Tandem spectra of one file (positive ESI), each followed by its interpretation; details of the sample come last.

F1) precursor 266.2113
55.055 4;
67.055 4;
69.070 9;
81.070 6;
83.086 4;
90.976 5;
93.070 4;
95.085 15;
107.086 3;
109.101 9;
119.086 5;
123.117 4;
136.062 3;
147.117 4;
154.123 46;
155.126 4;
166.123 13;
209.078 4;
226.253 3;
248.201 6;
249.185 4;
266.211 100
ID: Tentative composition C16H28NO2+. The call may need more than this one scan. Estimated probability 0.73. Retention time: 292 s.
Peaks:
- 266.211: precursor
- 249.185: C16H25O2+ (NH3 lost)
- 248.201: C16H26NO+ (H2O lost)
- 166.123: C10H16NO+
- 154.123: C9H16NO+
- 147.117: C11H15+
- 123.117: C9H15+
- 119.086: C9H11+
- 109.101: C8H13+
- 107.086: C8H11+
- 95.085: C7H11+
- 93.070: C7H9+
- 83.086: C6H11+
- 81.070: C6H9+
- 69.070: C5H9+
- 67.055: C5H7+
- 55.055: C4H7+

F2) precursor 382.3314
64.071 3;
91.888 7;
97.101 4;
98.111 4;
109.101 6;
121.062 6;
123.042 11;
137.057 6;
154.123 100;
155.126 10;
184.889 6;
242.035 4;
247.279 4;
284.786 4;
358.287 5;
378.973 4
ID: Tentative composition C23H44NO3+. Estimated probability 0.87. Retention time: 403 s.
Peaks:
- 154.123: C9H16NO+
- 109.101: C8H13+
- 97.101: C7H13+

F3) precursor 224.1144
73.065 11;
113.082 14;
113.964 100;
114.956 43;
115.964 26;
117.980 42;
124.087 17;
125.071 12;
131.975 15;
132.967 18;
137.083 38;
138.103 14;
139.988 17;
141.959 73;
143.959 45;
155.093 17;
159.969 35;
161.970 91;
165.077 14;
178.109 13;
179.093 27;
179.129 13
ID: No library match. No formula scored well. Precursor loses CH3NO to 179.093, CH2O2 to 178.109. Low-mass fragments fit 155.093 C6H11N4O+, 138.103 C7H12N3+, 137.083 C6H9N4+, 125.071 C6H9N2O+, 124.087 C6H10N3+, 113.082 C4H9N4+, 73.065 C4H9O+. Retention time: 473 s.

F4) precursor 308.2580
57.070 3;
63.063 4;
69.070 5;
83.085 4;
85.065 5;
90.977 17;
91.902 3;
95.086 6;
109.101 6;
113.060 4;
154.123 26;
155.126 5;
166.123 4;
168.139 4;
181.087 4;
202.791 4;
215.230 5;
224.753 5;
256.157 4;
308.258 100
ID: Tentative composition C19H34NO2+. Estimated probability 0.89. Retention time: 357 s.
Peaks:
- 308.258: precursor
- 168.139: C10H18NO+
- 166.123: C10H16NO+
- 154.123: C9H16NO+
- 113.060: C6H9O2+
- 109.101: C8H13+
- 95.086: C7H11+
- 85.065: C5H9O+
- 83.085: C6H11+
- 69.070: C5H9+
- 57.070: C4H9+

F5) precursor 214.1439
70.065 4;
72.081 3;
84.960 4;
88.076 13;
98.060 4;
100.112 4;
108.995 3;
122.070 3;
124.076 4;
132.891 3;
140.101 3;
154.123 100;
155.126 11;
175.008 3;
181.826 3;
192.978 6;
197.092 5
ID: C11H20NO3+; most likely C11H19NO3 as [M+H]+. No structure assigned. Estimated probability 0.81. Retention time: 592 s.
Peaks:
- 154.123: C9H16NO+ (C2H4O2 lost)
- 88.076: C4H10NO+

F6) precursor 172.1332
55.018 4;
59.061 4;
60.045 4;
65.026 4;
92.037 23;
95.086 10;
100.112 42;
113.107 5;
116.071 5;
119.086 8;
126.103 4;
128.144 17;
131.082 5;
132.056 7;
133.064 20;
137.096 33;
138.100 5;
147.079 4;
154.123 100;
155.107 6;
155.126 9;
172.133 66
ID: [M+H]+ of C9H17NO2; probably gabapentin, NCC1(CC(=O)O)CCCCC1 or a near isomer. Estimated probability 0.75. Retention time: 494 s.
Possible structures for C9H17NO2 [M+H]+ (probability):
- 30% gabapentin, NCC1(CC(=O)O)CCCCC1
- 70% not listed
Peaks:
- 172.133: precursor
- 155.107: C9H15O2+ (NH3 lost)
- 154.123: C9H16NO+ (H2O lost)
- 137.096: C9H13O+ (H2O + NH3 lost)
- 128.144: C8H18N+ (CO2 lost)
- 119.086: C9H11+ (2 H2O + NH3 lost)
- 116.071: C5H10NO2+ (C4H8 lost)
- 100.112: C6H14N+ (C3H4O2 lost)
- 95.086: C7H11+ (C2H7NO2 lost)
- 55.018: C3H3O+

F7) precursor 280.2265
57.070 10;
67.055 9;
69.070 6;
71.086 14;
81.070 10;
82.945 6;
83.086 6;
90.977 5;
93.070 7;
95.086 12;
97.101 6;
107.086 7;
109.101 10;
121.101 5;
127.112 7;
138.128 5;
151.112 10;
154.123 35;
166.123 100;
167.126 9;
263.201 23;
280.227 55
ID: Tentative composition C17H30NO2+. Estimated probability 0.80. Retention time: 294 s.
Peaks:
- 280.227: precursor
- 263.201: C17H27O2+ (NH3 lost)
- 166.123: C10H16NO+
- 154.123: C9H16NO+
- 151.112: C10H15O+
- 138.128: C9H16N+
- 127.112: C8H15O+
- 121.101: C9H13+
- 109.101: C8H13+
- 107.086: C8H11+
- 97.101: C7H13+
- 95.086: C7H11+
- 93.070: C7H9+
- 83.086: C6H11+
- 81.070: C6H9+
- 71.086: C5H11+
- 69.070: C5H9+
- 67.055: C5H7+
- 57.070: C4H9+

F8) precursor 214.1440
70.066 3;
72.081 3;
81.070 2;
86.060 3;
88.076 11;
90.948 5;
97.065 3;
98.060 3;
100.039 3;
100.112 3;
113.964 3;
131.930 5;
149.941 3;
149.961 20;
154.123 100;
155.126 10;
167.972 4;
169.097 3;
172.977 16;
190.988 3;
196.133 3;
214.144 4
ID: C11H20NO3+; most likely C11H19NO3 as [M+H]+. No structure assigned. Estimated probability 0.81. Retention time: 525 s.
Peaks:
- 214.144: precursor
- 154.123: C9H16NO+ (C2H4O2 lost)
- 88.076: C4H10NO+

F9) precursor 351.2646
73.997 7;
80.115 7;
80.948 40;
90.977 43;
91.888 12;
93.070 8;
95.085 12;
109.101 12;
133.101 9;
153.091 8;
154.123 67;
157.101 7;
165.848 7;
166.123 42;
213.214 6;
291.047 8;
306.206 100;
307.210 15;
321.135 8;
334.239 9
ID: Tentative composition C20H35N2O3+. Estimated probability 0.61. Retention time: 292 s.
Peaks:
- 334.239: C20H32NO3+ (NH3 lost)
- 306.206: C18H28NO3+ (C2H7N lost)
- 166.123: C10H16NO+
- 157.101: C12H13+
- 154.123: C9H16NO+
- 153.091: C9H13O2+
- 133.101: C10H13+
- 109.101: C8H13+
- 95.085: C7H11+
- 93.070: C7H9+
